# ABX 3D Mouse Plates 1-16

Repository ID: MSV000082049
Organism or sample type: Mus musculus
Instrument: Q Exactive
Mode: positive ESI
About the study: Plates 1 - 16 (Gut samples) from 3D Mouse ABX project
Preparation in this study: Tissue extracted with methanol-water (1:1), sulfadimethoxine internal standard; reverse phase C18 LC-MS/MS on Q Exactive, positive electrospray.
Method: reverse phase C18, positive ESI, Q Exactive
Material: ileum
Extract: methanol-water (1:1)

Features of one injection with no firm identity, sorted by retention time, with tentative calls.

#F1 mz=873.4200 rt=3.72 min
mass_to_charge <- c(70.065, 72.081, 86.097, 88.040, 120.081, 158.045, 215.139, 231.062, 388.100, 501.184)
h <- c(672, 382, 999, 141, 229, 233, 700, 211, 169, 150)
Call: Low-mass fragments fit 158.045 C6H8NO4+, 120.081 C8H10N+, 88.040 C3H6NO2+, 86.097 C5H12N+, 72.081 C4H10N+, 70.065 C4H8N+. Possible markers: 120.081 (phenylalanine immonium), 86.097 (leucine or isoleucine immonium), 70.065 (proline immonium).

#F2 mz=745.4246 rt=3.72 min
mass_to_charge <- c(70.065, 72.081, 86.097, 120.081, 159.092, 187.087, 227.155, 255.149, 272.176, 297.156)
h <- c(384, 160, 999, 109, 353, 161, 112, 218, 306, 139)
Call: Ion formula probably C36H57N8O9+.
Peak formulas, by exact mass: 272.176 = C16H22N3O+ | 255.149 = C16H19N2O+ | 227.155 = C15H19N2+ | 187.087 = C11H11N2O+ | 159.092 = C10H11N2+ | 120.081 = C8H10N+ | 86.097 = C5H12N+ | 72.081 = C4H10N+ | 70.065 = C4H8N+

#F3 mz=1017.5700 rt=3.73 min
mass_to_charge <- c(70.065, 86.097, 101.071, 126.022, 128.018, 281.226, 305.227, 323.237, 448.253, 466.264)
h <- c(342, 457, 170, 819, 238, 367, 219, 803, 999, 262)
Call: Ion formula probably C46H89N4O16S2+. Another ion of the same compound would help confirm this.
Peak formulas, by exact mass: 281.226 = C21H29+ | 126.022 = C2H8NO3S+ | 101.071 = C4H9N2O+ | 86.097 = C5H12N+ | 70.065 = C4H8N+

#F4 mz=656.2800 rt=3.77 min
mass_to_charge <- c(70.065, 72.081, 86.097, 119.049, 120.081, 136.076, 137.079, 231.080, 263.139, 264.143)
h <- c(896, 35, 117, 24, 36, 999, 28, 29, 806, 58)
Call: Low-mass fragments fit 136.076 C8H10NO+, 86.097 C5H12N+, 70.065 C4H8N+. Possible markers: 136.076 (tyrosine immonium), 70.065 (proline immonium).

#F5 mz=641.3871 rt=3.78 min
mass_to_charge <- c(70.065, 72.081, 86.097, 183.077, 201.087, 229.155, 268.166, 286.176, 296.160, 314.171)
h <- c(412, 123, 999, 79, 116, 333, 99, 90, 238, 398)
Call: C30H53N6O9+; most likely C30H52N6O9 as [M+H]+. No structure assigned.
Peak formulas, by exact mass: 314.171 = C14H24N3O5+ | 296.160 = C14H22N3O4+ | 286.176 = C13H24N3O4+ | 268.166 = C13H22N3O3+ | 229.155 = C11H21N2O3+ | 201.087 = C8H13N2O4+ | 183.077 = C8H11N2O3+ | 86.097 = C5H12N+ | 72.081 = C4H10N+ | 70.065 = C4H8N+

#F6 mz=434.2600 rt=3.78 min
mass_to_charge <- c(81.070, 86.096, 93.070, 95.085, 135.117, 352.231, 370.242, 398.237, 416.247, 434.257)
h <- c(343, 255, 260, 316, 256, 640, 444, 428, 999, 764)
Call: Low-mass fragments fit 135.117 C10H15+, 95.085 C7H11+, 93.070 C7H9+, 86.096 C5H12N+, 81.070 C6H9+. Possible markers: 86.096 (leucine or isoleucine immonium).

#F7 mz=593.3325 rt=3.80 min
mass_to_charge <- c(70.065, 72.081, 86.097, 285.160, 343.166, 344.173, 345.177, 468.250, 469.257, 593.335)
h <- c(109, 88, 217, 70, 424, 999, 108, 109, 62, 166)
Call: C33H45N4O6+; most likely C33H44N4O6 as [M+H]+. No structure assigned. Class: Tetrapyrroles and derivatives.
Ranked candidates for C33H44N4O6 [M+H]+: 0.16 CCC1=C(C)C(Cc2[nH]c(C=C3N=C(CC4NC(=O)C(C)C4CC)C(C)=C3CCC(=O)O)c(CCC(=O)O)c2C)NC1=O (in silico) | 0.84 not listed
Peak formulas, by exact mass: 593.335 = C33H45N4O6+ precursor | 468.250 = C26H34N3O5+ | 344.173 = C19H24N2O4+• | 343.166 = C19H23N2O4+ | 285.160 = C17H21N2O2+ | 86.097 = C5H12N+ | 72.081 = C4H10N+ | 70.065 = C4H8N+

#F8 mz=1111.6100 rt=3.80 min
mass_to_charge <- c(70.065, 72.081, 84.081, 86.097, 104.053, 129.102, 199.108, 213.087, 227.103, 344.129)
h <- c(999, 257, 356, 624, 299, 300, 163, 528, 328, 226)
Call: Low-mass fragments fit 86.097 C5H12N+, 84.081 C5H10N+, 72.081 C4H10N+, 70.065 C4H8N+. Possible markers: 86.097 (leucine or isoleucine immonium), 84.081 (lysine or pipecolate immonium), 70.065 (proline immonium).

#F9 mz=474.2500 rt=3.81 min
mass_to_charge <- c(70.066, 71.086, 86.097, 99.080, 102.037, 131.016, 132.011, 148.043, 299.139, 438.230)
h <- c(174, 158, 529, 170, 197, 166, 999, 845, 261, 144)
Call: C23H40NO7S+; most likely C23H39NO7S as [M+H]+. No structure assigned.
Peak formulas, by exact mass: 438.230 = C23H36NO5S+ | 148.043 = C5H10NO2S+ | 132.011 = C4H6NO2S+ | 131.016 = C5H7O2S+ | 102.037 = C4H8NS+ | 99.080 = C6H11O+ | 86.097 = C5H12N+ | 71.086 = C5H11+ | 70.066 = C4H8N+

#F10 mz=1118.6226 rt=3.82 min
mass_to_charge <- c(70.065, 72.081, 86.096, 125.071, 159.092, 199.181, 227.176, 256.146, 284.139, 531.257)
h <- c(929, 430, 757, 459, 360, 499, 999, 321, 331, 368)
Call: C56H84N11O13+; most likely C56H83N11O13 as [M+H]+. No structure assigned. Class: Polypeptides.
Ranked candidates for C56H83N11O13 [M+H]+: 0.16 CC(C)CC(N)C(=O)NC(CC(C)C)C(=O)NC(C(=O)NC(C(=O)NC(Cc1ccc(O)cc1)C(=O)N1CCCC1C(=O)NC(Cc1c[nH]c2ccccc12)C(=O)NC(C(=O)NC(CCC(N)=O)C(=O)O)C(C)O)C(C)C)C(C)C (in silico) | 0.84 not listed
Peak formulas, by exact mass: 284.139 = C16H18N3O2+ | 256.146 = C15H18N3O+ | 227.176 = C12H23N2O2+ | 199.181 = C11H23N2O+ | 159.092 = C10H11N2+ | 125.071 = C6H9N2O+ | 86.096 = C5H12N+ | 72.081 = C4H10N+ | 70.065 = C4H8N+

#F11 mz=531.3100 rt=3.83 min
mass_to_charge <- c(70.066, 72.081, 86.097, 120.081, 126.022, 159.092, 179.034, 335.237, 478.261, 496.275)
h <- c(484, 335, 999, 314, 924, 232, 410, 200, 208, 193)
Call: C26H47N2O7S+; most likely C26H43NO7S as [M+NH4]+. No structure assigned. Class: Steroids and steroid derivatives. A better scan would help confirm this.
Ranked candidates for C26H43NO7S [M+NH4]+: 0.10 CC(CCC(=O)NCCS(=O)(=O)O)C1CCC2C3C(=O)C(O)C4CC(O)CCC4(C)C3CCC12C (in silico) | 0.07 7-oxo-taurodeoxycholate, CC(CCC(=O)NCCS(=O)(=O)O)C1CCC2C3C(=O)CC4CC(O)CCC4(C)C3CC(O)C12C | 0.83 not listed
Peak formulas, by exact mass: 496.275 = C26H42NO6S+ | 478.261 = C26H40NO5S+ | 179.034 = C9H7O4+ | 159.092 = C10H11N2+ | 126.022 = C2H8NO3S+ | 120.081 = C8H10N+ | 86.097 = C5H12N+ | 72.081 = C4H10N+ | 70.066 = C4H8N+

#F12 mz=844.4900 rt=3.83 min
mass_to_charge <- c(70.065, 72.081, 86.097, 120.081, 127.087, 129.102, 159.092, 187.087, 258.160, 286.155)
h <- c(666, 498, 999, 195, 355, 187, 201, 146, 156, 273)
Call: C41H66N9O10+; most likely C41H65N9O10 as [M+H]+. No structure assigned. Class: Polypeptides. A better scan would help confirm this.
Peak formulas, by exact mass: 286.155 = C16H20N3O2+ | 258.160 = C15H20N3O+ | 187.087 = C11H11N2O+ | 159.092 = C10H11N2+ | 127.087 = C6H11N2O+ | 120.081 = C8H10N+ | 86.097 = C5H12N+ | 72.081 = C4H10N+ | 70.065 = C4H8N+

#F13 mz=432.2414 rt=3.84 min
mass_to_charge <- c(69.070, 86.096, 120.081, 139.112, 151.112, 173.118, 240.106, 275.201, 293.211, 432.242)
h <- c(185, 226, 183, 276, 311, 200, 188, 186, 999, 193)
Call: Ion formula probably C21H38NO6S+. Another ion of the same compound would help confirm this.
Peak formulas, by exact mass: 432.242 = C21H38NO6S+ precursor | 293.211 = C18H29O3+ | 275.201 = C18H27O2+ | 240.106 = C12H18NO2S+ | 173.118 = C9H17O3+ | 151.112 = C10H15O+ | 139.112 = C9H15O+ | 120.081 = C8H10N+ | 86.096 = C5H12N+ | 69.070 = C5H9+

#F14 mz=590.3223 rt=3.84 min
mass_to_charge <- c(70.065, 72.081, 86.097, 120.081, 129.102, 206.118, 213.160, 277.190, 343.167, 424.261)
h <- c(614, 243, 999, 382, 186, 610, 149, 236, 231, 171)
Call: Low-mass fragments fit 120.081 C8H10N+, 86.097 C5H12N+, 72.081 C4H10N+, 70.065 C4H8N+. Possible markers: 120.081 (phenylalanine immonium), 86.097 (leucine or isoleucine immonium), 70.065 (proline immonium). Candidate ion formulas, none certain: C34H44N3O6+, score 0.15.

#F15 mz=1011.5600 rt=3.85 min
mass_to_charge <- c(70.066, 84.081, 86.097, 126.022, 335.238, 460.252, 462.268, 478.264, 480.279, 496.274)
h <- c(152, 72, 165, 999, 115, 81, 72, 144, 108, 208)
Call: Low-mass fragments fit 86.097 C5H12N+, 84.081 C5H10N+, 70.066 C4H8N+. Possible markers: 86.097 (leucine or isoleucine immonium), 70.066 (proline immonium).

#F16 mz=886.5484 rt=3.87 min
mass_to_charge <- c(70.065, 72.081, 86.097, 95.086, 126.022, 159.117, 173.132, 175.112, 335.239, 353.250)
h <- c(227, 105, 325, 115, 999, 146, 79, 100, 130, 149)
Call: Low-mass fragments fit 173.132 C13H17+, 159.117 C12H15+, 95.086 C7H11+, 86.097 C5H12N+, 72.081 C4H10N+, 70.065 C4H8N+. Possible markers: 86.097 (leucine or isoleucine immonium), 70.065 (proline immonium).

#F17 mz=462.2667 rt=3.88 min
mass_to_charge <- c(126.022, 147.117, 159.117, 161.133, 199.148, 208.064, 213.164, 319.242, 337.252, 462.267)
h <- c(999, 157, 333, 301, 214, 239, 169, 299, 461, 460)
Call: Ion formula probably C26H40NO4S+.
Peak formulas, by exact mass: 462.267 = C26H40NO4S+ precursor | 337.252 = C24H33O+ | 319.242 = C24H31+ | 213.164 = C16H21+ | 208.064 = C7H14NO4S+ | 199.148 = C15H19+ | 161.133 = C12H17+ | 159.117 = C12H15+ | 147.117 = C11H15+ | 126.022 = C2H8NO3S+

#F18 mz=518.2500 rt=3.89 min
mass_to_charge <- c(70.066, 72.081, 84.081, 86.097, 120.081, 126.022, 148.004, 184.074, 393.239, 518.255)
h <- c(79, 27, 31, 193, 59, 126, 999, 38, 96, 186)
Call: Low-mass fragments fit 120.081 C8H10N+, 86.097 C5H12N+, 70.066 C4H8N+.

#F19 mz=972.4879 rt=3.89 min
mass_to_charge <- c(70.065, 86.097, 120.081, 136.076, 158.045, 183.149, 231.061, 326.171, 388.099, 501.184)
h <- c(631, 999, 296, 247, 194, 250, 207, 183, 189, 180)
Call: Ion formula probably C50H67N8O12+. What was isolated is the M+1 isotope of that ion.

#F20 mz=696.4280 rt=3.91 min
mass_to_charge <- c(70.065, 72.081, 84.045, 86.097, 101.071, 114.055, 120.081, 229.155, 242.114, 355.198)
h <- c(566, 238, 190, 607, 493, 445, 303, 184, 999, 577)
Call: Ion formula probably C33H58N7O9+.
Peak formulas, by exact mass: 242.114 = C10H16N3O4+ | 229.155 = C11H21N2O3+ | 120.081 = C8H10N+ | 114.055 = C5H8NO2+ | 101.071 = C4H9N2O+ | 86.097 = C5H12N+ | 84.045 = C4H6NO+ | 72.081 = C4H10N+ | 70.065 = C4H8N+

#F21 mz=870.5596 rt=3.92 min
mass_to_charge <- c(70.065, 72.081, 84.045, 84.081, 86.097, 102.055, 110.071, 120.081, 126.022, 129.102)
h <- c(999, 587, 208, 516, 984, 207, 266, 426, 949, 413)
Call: Low-mass fragments fit 120.081 C8H10N+, 110.071 C5H8N3+, 102.055 C4H8NO2+, 86.097 C5H12N+, 84.081 C5H10N+, 84.045 C4H6NO+, 72.081 C4H10N+, 70.065 C4H8N+. Possible markers: 120.081 (phenylalanine immonium), 110.071 (histidine immonium), 86.097 (leucine or isoleucine immonium).

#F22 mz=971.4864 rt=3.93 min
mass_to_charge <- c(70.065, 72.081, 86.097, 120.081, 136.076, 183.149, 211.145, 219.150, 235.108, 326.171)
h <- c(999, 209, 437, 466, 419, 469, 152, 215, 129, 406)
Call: C50H67N8O12+; most likely C50H66N8O12 as [M+H]+. No structure assigned.
Peak formulas, by exact mass: 326.171 = C15H24N3O5+ | 235.108 = C12H15N2O3+ | 219.150 = C13H19N2O+ | 211.145 = C11H19N2O2+ | 183.149 = C10H19N2O+ | 136.076 = C8H10NO+ | 120.081 = C8H10N+ | 86.097 = C5H12N+ | 72.081 = C4H10N+ | 70.065 = C4H8N+

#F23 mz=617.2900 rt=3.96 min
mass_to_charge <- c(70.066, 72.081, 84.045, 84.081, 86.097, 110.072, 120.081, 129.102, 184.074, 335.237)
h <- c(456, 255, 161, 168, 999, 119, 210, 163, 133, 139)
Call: Low-mass fragments fit 120.081 C8H10N+, 110.072 C5H8N3+, 86.097 C5H12N+, 84.081 C5H10N+, 84.045 C4H6NO+, 72.081 C4H10N+, 70.066 C4H8N+. Possible markers: 120.081 (phenylalanine immonium), 84.081 (lysine or pipecolate immonium), 84.045 (glutamate or glutamine fragment).

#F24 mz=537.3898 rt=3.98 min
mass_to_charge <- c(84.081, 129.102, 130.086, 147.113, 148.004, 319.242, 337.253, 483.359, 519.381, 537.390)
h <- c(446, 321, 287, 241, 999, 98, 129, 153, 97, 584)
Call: Likely Lys-CA, CC(CCC(=O)NC(CCCCN)C(=O)O)C1CCC2C3C(O)CC4CC(O)CCC4(C)C3CC(O)C12C or a close isomer (C30H52N2O6, [M+H]+). Class: Steroids and steroid derivatives.
Ranked candidates for C30H52N2O6 [M+H]+: 0.31 Lys-CA, CC(CCC(=O)NC(CCCCN)C(=O)O)C1CCC2C3C(O)CC4CC(O)CCC4(C)C3CC(O)C12C | 0.69 not listed
Peak formulas, by exact mass: 537.390 = C30H53N2O6+ precursor | 519.381 = C30H51N2O5+ | 483.359 = C30H47N2O3+ | 147.113 = C6H15N2O2+ | 130.086 = C6H12NO2+ | 84.081 = C5H10N+

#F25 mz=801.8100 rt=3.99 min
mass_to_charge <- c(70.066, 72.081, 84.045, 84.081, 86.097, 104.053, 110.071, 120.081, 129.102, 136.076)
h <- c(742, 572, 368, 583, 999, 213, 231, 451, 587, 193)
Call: Low-mass fragments fit 136.076 C8H10NO+, 120.081 C8H10N+, 110.071 C5H8N3+, 86.097 C5H12N+, 84.081 C5H10N+, 84.045 C4H6NO+, 72.081 C4H10N+, 70.066 C4H8N+. Possible markers: 136.076 (tyrosine immonium), 120.081 (phenylalanine immonium), 110.071 (histidine immonium).

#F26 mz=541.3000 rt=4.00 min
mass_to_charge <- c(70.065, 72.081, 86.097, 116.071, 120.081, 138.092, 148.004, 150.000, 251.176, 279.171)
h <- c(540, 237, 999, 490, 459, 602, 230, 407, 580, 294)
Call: Ion formula probably C29H41N4O6+. A better scan would help confirm this.
Peak formulas, by exact mass: 279.171 = C15H23N2O3+ | 251.176 = C14H23N2O2+ | 138.092 = C8H12NO+ | 120.081 = C8H10N+ | 116.071 = C5H10NO2+ | 86.097 = C5H12N+ | 72.081 = C4H10N+ | 70.065 = C4H8N+

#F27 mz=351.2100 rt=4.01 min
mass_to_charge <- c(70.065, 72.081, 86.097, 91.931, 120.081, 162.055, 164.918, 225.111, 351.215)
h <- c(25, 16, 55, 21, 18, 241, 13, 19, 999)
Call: Low-mass fragments fit 120.081 C8H10N+, 86.097 C5H12N+, 72.081 C4H10N+, 70.065 C4H8N+. Possible markers: 86.097 (leucine or isoleucine immonium). Candidate ion formulas, none certain: C19H31N2O2S+, score 0.22.

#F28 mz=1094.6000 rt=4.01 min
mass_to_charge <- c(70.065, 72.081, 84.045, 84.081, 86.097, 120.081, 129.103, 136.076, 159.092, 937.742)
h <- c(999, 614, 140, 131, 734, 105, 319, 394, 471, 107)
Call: Ion formula probably C52H80N13O13+.
Peak formulas, by exact mass: 159.092 = C10H11N2+ | 136.076 = C8H10NO+ | 120.081 = C8H10N+ | 86.097 = C5H12N+ | 84.081 = C5H10N+ | 84.045 = C4H6NO+ | 72.081 = C4H10N+ | 70.065 = C4H8N+

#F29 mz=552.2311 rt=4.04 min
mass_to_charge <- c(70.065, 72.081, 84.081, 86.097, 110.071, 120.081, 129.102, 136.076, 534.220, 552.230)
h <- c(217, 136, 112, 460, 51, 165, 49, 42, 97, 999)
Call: Precursor loses H2O to 534.220. Low-mass fragments fit 136.076 C8H10NO+, 120.081 C8H10N+, 110.071 C5H8N3+, 86.097 C5H12N+, 84.081 C5H10N+, 72.081 C4H10N+, 70.065 C4H8N+. Possible markers: 120.081 (phenylalanine immonium), 84.081 (lysine or pipecolate immonium), 70.065 (proline immonium). Candidate ion formulas, none certain: C27H35N3NaO8+, score 0.09.

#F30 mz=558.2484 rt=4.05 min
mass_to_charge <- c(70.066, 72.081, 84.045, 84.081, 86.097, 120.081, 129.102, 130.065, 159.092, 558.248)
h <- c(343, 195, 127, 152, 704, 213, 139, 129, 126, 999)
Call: Low-mass fragments fit 159.092 C10H11N2+, 130.065 C9H8N+, 120.081 C8H10N+, 86.097 C5H12N+, 84.081 C5H10N+, 84.045 C4H6NO+, 72.081 C4H10N+, 70.066 C4H8N+. Possible markers: 159.092 (tryptophan immonium), 130.065 (indole methylene), 120.081 (phenylalanine immonium).

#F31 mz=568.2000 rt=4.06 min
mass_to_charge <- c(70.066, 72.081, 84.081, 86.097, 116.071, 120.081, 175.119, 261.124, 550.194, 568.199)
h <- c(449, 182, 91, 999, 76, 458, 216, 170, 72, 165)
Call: Low-mass fragments fit 120.081 C8H10N+, 116.071 C5H10NO2+, 86.097 C5H12N+, 84.081 C5H10N+, 72.081 C4H10N+, 70.066 C4H8N+. Possible markers: 120.081 (phenylalanine immonium), 86.097 (leucine or isoleucine immonium), 70.066 (proline immonium).

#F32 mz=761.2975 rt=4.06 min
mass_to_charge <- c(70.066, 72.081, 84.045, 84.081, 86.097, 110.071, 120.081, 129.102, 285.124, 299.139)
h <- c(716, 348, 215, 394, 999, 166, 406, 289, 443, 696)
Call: Tentatively C=CC1=C(C)C(=CC2=NC(Cc3[nH]c(C=C4NC(=O)C(C)=C4C=C)c(C)c3CCC(=O)OC3OC(C(=O)O)C(O)C(O)C3O)C(CCC(=O)O)=C2C)NC1=O or a related isomer (C39H44N4O12, [M+H]+).
Ranked candidates for C39H44N4O12 [M+H]+: 0.24 C=CC1=C(C)C(=CC2=NC(Cc3[nH]c(C=C4NC(=O)C(C)=C4C=C)c(C)c3CCC(=O)OC3OC(C(=O)O)C(O)C(O)C3O)C(CCC(=O)O)=C2C)NC1=O | 0.21 Bilirubin glucuronide, C=CC1=C(C)C(=Cc2[nH]c(Cc3[nH]c(C=C4NC(=O)C(C)=C4C=C)c(C)c3CCC(=O)O)c(CCC(=O)OC3OC(C(=O)O)C(O)C(O)C3O)c2C)NC1=O | 0.04 C=CC1=C(C)C(=Cc2[nH]c(Cc3[nH]c(C=C4NC(=O)C(C)=C4C=C)c(C)c3CCC(=O)OC3C(O)C(O)OC(C(=O)O)C3O)c(CCC(=O)O)c2C)NC1=O | 0.04 C=CC1=C(C)C(=Cc2[nH]c(Cc3[nH]c(C=C4NC(=O)C(C)=C4C=C)c(C)c3CCC(=O)O)c(CCC(=O)OC3C(O)C(O)OC(C(=O)O)C3O)c2C)NC1=O | 0.47 not listed
Peak formulas, by exact mass: 299.139 = C17H19N2O3+ | 285.124 = C16H17N2O3+ | 120.081 = C8H10N+ | 110.071 = C5H8N3+ | 86.097 = C5H12N+ | 84.081 = C5H10N+ | 84.045 = C4H6NO+ | 72.081 = C4H10N+ | 70.066 = C4H8N+

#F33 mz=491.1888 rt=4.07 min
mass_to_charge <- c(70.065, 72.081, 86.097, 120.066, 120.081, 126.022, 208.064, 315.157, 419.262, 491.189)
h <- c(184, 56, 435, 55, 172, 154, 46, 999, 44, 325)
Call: Precursor loses C6H8O6 to 315.157. Low-mass fragments fit 120.081 C8H10N+, 120.066 C4H10NO3+, 86.097 C5H12N+, 72.081 C4H10N+, 70.065 C4H8N+. Possible markers: 120.081 (phenylalanine immonium), 86.097 (leucine or isoleucine immonium), 70.065 (proline immonium).

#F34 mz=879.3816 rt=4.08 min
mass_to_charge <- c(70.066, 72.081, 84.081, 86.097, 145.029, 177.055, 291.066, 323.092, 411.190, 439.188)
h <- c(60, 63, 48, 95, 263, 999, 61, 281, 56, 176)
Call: Low-mass fragments fit 86.097 C5H12N+, 72.081 C4H10N+, 70.066 C4H8N+.
